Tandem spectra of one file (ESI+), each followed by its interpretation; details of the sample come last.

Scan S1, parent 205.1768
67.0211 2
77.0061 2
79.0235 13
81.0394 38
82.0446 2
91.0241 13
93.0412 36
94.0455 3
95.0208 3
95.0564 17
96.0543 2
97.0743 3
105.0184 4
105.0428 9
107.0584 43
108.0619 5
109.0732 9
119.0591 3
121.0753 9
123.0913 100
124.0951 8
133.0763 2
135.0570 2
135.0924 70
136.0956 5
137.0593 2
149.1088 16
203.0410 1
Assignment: Unassigned. tR 293 s.

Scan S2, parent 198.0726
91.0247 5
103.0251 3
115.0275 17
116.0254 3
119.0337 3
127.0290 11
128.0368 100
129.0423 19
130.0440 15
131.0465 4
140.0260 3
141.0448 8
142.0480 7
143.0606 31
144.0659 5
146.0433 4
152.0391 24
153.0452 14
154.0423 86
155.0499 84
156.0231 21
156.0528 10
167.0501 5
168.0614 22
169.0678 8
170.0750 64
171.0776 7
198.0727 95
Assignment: Precursor loses CH2O to 168.0614. tR 279 s.

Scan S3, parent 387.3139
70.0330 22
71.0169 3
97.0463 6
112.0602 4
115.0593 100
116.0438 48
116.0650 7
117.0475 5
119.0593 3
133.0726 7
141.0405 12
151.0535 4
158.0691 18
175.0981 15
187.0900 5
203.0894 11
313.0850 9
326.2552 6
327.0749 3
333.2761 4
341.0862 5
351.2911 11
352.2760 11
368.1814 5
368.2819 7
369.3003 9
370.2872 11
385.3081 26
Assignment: Precursor loses NH3 to 370.2872, H2O + NH3 to 352.2760, 2 H2O to 351.2911. tR 266 s.

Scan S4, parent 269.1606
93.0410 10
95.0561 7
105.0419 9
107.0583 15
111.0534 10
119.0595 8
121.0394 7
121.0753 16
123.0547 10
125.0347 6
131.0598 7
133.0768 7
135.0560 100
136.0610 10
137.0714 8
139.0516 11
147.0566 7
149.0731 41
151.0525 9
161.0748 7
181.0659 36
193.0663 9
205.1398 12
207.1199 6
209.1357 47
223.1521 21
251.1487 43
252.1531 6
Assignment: Precursor loses H2O to 251.1487. Fragments with one fitting formula: 137.0714 C7H9N2O+, 131.0598 C8H7N2+, 125.0347 C5H5N2O2+, 121.0753 C7H9N2+, 119.0595 C7H7N2+. tR 256 s.

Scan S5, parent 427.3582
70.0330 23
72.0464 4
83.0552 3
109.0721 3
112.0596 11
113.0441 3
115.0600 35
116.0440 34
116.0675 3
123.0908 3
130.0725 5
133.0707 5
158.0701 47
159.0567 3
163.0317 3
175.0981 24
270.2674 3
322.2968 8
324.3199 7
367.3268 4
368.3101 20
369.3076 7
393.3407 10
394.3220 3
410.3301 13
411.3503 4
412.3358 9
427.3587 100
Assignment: Precursor loses NH3 to 410.3301. Fragments with one fitting formula: 123.0908 C7H11N2+. tR 301 s.

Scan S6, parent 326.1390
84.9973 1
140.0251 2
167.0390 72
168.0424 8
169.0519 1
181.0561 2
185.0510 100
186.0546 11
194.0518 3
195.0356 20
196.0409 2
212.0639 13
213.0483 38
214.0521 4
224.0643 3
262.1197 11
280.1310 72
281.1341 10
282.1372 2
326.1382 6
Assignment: Tentative composition C19H20NO4+. Some main peaks are unassigned, so the spectrum may be mixed. tR 272 s.

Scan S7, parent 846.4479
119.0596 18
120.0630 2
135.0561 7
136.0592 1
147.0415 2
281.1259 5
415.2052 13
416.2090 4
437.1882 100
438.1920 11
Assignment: Tentative composition C48H64NO12+. This ion alone may not settle the call. tR 269 s.
Fragment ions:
- m/z 415.2052 C31H27O+
- m/z 437.1882 C33H25O+

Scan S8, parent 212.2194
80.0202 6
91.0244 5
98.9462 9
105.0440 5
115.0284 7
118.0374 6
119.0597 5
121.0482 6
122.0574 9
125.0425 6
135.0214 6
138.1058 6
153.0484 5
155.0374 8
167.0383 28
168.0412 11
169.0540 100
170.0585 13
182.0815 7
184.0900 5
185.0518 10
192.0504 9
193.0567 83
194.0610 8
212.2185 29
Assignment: Unassigned. tR 258 s.

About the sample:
Sample origin: Amycolatopsis sp. AA4
MS platform: impact HD
Run details: time: 4 days; medium: ISP2 agar; genome: CP024894; method: C18 reversed phase, positive ESI, Q-TOF (impact HD); strain: AA4; extract: 50% methanol in water
Title: Amycolatopsis sp AA4 - small dataset
MassIVE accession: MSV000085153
